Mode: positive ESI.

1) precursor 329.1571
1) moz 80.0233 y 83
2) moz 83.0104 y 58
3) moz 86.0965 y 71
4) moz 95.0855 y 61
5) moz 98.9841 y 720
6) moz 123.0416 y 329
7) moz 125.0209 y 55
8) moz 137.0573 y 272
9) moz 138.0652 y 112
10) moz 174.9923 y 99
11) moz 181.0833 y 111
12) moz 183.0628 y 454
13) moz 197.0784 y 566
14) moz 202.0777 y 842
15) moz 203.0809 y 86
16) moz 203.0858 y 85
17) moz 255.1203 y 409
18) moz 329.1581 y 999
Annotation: Best ion formula, uncertain: C14H26NaO7+. Retention time: 3.6 min.

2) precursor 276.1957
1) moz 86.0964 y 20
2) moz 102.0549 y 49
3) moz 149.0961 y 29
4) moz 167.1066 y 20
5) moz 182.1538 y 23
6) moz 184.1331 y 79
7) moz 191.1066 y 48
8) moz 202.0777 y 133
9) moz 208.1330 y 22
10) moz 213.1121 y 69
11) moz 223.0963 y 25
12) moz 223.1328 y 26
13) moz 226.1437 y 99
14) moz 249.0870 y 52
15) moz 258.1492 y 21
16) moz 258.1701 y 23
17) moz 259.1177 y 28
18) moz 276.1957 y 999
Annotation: Neutral losses: C5H8 to 208.1330. Low-mass fragments fit 167.1066 C10H15O2+, 149.0961 C10H13O+, 102.0549 C4H8NO2+, 86.0964 C5H12N+. Formula: undetermined. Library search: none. Retention time: 3.6 min.

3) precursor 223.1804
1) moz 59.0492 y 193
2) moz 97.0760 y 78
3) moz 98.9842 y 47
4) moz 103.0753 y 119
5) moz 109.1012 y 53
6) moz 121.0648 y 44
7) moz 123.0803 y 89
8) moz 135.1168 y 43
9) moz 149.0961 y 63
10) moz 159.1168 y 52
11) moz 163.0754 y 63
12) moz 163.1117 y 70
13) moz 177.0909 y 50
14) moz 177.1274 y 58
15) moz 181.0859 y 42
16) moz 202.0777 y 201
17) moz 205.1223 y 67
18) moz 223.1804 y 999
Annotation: C13H23N2O+; most likely C13H22N2O as [M+H]+. No structure assigned. A better scan would help confirm this. Retention time: 3.6 min.
Ranked candidates for C13H22N2O [M+H]+: CNCCCNC(=O)C1C2C3CCC(C3)C12, p=14%; something else, p=86%

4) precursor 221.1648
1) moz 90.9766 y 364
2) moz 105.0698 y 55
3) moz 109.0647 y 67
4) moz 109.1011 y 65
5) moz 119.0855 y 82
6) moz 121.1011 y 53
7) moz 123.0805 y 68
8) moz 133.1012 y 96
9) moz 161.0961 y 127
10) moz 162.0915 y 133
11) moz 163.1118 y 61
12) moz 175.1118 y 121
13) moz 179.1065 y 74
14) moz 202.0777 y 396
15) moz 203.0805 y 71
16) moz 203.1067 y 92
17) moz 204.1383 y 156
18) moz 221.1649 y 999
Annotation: Neutral losses: NH3 to 204.1383, C3H9N to 162.0915. Best ion formula, uncertain: C13H21N2O+. Another ion of the same compound would help confirm this. Retention time: 3.6 min.

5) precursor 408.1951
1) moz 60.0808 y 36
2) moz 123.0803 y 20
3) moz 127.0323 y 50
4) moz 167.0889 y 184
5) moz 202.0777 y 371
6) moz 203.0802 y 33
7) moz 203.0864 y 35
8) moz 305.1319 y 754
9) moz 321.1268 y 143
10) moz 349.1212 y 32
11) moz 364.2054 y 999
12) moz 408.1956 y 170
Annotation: Neutral losses: CO2 to 364.2054. Best ion formula, uncertain: C20H30N3O4S+. Retention time: 3.7 min.

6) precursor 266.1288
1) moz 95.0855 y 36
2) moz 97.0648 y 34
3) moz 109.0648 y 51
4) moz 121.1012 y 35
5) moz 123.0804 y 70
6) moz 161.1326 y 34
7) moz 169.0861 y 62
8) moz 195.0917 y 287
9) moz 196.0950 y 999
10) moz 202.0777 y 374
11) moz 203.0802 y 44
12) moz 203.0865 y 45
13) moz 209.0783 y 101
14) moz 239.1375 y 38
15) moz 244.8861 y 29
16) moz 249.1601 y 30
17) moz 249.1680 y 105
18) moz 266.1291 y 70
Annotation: Low-mass fragments fit 109.0648 C7H9O+. Formula: undetermined. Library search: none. Retention time: 3.7 min.

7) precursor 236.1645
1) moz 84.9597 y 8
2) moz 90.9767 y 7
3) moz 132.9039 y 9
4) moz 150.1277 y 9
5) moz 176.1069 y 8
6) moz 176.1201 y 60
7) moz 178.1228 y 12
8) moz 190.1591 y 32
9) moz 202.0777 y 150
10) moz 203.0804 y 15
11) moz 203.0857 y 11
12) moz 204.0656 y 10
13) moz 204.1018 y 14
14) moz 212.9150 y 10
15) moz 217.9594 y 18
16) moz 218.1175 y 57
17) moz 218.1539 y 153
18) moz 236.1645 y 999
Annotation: Neutral losses: H2O to 218.1539, CH2O2 to 190.1591. C14H22NO2+; most likely C14H21NO2 as [M+H]+. No structure assigned. Retention time: 3.7 min.

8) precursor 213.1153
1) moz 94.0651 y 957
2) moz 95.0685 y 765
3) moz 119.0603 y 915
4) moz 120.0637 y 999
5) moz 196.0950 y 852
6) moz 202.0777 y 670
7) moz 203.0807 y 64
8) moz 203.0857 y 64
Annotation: Low-mass fragments fit 119.0603 C7H7N2+, 94.0651 C6H8N+. Formula: undetermined. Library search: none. Retention time: 3.8 min.

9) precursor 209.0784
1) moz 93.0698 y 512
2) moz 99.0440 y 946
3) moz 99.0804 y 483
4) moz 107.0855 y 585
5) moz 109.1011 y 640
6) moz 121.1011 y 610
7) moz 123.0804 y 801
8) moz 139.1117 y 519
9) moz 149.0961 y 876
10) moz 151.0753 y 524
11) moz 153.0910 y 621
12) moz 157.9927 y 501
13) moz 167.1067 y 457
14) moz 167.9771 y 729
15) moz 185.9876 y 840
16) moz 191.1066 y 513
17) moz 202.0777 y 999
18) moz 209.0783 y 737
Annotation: Best ion formula, uncertain: C9H14NaO4+. A better scan would help confirm this. Retention time: 3.8 min.

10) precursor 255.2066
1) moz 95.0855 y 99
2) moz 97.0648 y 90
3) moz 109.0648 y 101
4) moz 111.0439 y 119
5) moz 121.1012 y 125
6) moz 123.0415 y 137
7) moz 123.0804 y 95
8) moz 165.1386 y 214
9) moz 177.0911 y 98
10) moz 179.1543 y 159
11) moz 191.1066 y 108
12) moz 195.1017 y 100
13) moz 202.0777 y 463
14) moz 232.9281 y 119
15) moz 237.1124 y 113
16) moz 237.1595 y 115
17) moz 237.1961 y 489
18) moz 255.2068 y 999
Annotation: Neutral losses: H2O to 237.1961. Composition C14H27N2O2+; not identified further. A better scan would help confirm this. Retention time: 3.8 min.

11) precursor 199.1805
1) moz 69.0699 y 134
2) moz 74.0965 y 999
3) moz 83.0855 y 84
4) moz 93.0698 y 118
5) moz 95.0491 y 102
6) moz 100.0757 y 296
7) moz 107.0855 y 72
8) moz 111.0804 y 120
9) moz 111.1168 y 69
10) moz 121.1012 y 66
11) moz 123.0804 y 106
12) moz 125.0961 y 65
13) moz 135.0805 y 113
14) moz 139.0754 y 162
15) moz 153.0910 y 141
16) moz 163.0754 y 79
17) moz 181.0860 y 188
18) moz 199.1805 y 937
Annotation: C11H23N2O+; most likely C11H22N2O as [M+H]+. No structure assigned. Retention time: 3.8 min.
Ranked candidates for C11H22N2O [M+H]+: 3-cyclohexyl-1,1-diethylurea, CCN(CC)C(=O)NC1CCCCC1, p=30%; 3-(cyclopentylmethyl)-1,1-diethylurea, CCN(CC)C(=O)NCC1CCCC1, p=6%; something else, p=64%

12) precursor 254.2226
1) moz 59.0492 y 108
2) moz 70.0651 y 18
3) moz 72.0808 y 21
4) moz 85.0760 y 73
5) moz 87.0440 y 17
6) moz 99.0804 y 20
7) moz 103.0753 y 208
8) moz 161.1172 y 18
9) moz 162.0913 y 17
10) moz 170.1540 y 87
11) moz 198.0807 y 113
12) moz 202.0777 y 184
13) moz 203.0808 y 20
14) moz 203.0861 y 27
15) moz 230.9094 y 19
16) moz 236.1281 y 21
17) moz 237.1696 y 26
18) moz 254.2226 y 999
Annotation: Low-mass fragments fit 170.1540 C10H20NO+, 99.0804 C6H11O+, 85.0760 C4H9N2+, 72.0808 C4H10N+, 70.0651 C4H8N+, 59.0492 C3H7O+. Formula: undetermined. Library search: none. Retention time: 3.8 min.

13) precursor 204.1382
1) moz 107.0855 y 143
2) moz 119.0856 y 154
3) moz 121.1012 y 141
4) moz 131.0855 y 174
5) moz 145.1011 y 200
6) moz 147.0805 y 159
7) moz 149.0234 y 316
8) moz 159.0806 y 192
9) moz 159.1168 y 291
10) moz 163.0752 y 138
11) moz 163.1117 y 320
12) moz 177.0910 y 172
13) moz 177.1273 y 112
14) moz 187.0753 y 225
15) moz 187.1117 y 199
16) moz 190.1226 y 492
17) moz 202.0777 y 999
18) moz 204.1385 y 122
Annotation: Neutral losses: NH3 to 187.1117, HCN to 177.1273, CH3NO to 159.1168, C2H7N to 159.0806. Best ion formula, uncertain: C13H18NO+. Another ion of the same compound would help confirm this. Retention time: 3.8 min.

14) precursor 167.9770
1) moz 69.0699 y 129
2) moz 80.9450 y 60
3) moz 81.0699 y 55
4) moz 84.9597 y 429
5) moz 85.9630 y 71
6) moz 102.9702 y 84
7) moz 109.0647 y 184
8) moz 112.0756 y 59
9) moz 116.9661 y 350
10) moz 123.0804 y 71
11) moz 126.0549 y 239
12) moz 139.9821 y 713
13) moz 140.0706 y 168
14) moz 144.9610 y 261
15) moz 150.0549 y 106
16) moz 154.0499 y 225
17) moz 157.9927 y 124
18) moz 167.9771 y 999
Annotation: Neutral losses: CO to 139.9821. Formula: undetermined. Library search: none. Retention time: 3.8 min.

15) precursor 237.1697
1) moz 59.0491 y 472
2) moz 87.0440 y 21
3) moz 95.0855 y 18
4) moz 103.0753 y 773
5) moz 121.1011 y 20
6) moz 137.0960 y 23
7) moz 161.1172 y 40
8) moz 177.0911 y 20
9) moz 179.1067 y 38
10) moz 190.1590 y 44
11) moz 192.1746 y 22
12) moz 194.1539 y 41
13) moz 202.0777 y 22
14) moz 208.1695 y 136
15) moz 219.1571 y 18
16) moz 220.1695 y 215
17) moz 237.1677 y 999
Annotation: Low-mass fragments fit 161.1172 C8H17O3+, 103.0753 C5H11O2+, 59.0491 C3H7O+. Candidate ion formulas, none certain: C11H25O5+ (score 0.82, explains 56%). If right, neutral C11H24O5, [M+H]+. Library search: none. Retention time: 3.9 min.

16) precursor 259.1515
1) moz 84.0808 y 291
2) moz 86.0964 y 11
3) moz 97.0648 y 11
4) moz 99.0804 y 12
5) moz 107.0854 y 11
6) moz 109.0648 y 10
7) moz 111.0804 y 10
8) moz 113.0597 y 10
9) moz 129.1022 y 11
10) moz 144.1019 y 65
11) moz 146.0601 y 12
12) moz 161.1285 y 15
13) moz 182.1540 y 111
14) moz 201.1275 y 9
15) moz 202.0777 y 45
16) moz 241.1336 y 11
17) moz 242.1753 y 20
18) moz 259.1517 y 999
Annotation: Low-mass fragments fit 84.0808 C5H10N+. Often a marker: 84.0808 (lysine or pipecolate immonium); isomers are possible. Formula: undetermined. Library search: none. Retention time: 3.9 min.

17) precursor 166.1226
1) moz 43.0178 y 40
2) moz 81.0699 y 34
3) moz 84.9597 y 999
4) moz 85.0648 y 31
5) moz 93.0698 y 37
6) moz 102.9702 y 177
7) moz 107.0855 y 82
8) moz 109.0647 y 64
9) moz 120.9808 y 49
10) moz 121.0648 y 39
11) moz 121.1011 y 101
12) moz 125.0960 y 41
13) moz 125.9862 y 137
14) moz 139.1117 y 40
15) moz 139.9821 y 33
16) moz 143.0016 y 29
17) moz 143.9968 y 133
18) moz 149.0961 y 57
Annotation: Composition C10H16NO+; not identified further. Much of the strong signal is not assigned to this ion. Retention time: 3.9 min.

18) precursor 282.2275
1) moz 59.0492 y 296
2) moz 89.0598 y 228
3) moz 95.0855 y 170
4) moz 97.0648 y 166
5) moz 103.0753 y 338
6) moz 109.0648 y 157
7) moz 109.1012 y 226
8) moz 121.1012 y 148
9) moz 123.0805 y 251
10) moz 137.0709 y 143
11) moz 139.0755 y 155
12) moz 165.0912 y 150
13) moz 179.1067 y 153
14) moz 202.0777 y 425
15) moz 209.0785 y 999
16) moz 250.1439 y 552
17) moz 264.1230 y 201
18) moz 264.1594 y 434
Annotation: Low-mass fragments fit 137.0709 C7H9N2O+, 59.0492 C3H7O+. Formula: undetermined. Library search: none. Retention time: 3.9 min.

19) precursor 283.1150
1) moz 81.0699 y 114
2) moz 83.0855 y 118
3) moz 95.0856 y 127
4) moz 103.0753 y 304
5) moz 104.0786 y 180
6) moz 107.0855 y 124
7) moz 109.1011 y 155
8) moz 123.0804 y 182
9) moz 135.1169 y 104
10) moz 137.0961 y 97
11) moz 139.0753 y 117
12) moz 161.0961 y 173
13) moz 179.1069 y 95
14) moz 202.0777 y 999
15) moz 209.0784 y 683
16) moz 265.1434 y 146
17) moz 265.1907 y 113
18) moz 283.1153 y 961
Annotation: Best ion formula, uncertain: C12H20NaO6+. Retention time: 3.9 min.

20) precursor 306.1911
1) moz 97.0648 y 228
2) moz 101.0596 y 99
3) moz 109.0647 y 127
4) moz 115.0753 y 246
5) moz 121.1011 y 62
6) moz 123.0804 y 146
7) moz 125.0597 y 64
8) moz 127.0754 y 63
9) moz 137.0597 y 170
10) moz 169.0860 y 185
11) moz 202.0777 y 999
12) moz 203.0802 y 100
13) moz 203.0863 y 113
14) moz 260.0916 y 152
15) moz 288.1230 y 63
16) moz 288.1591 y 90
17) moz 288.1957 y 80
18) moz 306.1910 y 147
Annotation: Best ion formula, uncertain: C14H28NO6+. This spectrum alone may not be enough to confirm it. Retention time: 3.9 min.

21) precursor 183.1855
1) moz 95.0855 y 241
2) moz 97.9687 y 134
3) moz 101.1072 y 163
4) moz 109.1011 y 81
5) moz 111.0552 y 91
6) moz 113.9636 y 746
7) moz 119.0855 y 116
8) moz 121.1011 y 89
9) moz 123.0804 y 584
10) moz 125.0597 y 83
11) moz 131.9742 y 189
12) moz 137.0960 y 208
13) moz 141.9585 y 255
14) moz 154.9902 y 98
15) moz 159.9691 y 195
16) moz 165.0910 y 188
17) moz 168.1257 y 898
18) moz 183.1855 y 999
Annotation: Best ion formula, uncertain: C11H23N2+. Another ion of the same compound would help confirm this. Retention time: 3.9 min.

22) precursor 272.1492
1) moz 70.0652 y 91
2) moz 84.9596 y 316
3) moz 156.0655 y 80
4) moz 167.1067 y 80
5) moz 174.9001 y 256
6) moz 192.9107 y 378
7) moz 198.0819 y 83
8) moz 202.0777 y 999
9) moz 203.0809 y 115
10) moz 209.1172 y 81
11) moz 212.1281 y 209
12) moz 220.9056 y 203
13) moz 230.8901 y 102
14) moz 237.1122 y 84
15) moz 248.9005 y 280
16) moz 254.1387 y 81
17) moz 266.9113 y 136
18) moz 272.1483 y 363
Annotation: Neutral losses: C2H4O2 to 212.1281. Composition C13H22NO5+; not identified further. A better scan would help confirm this. Much of the strong signal is not assigned to this ion. Retention time: 3.9 min.

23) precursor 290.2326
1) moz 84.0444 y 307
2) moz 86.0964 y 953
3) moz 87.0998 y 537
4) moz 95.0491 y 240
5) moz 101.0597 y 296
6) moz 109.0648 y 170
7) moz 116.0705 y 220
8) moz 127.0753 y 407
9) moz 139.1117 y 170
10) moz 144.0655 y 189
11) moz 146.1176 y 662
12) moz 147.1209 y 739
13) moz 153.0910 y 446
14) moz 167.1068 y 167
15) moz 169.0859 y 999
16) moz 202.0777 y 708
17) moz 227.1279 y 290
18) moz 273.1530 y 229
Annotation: Best ion formula, uncertain: C15H32NO4+. This spectrum alone may not be enough to confirm it. Retention time: 3.9 min.

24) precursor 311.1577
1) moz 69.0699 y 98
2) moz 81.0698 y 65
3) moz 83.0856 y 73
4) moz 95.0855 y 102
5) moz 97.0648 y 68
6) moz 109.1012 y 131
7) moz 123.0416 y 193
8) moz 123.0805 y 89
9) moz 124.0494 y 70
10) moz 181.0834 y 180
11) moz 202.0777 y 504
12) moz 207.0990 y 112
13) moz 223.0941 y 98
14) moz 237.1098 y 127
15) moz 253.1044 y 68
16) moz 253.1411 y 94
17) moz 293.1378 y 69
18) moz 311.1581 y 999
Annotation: Best ion formula, uncertain: C13H24N2NaO5+. Another ion of the same compound would help confirm this. Retention time: 3.9 min.

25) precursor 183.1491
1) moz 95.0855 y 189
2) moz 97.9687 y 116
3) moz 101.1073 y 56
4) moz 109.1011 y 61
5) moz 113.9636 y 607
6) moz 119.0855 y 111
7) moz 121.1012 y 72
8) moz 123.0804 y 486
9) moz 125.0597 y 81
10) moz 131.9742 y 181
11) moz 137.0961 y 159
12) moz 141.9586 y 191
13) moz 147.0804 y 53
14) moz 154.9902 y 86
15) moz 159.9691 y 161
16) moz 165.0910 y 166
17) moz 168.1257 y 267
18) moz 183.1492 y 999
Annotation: Best ion formula, uncertain: C10H19N2O+. Another ion of the same compound would help confirm this. Retention time: 4.0 min.

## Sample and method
Source given for the study: environmental samples
Material: algae extract
Extract: PPL solid-phase extraction
Method: laboratory 19
Study: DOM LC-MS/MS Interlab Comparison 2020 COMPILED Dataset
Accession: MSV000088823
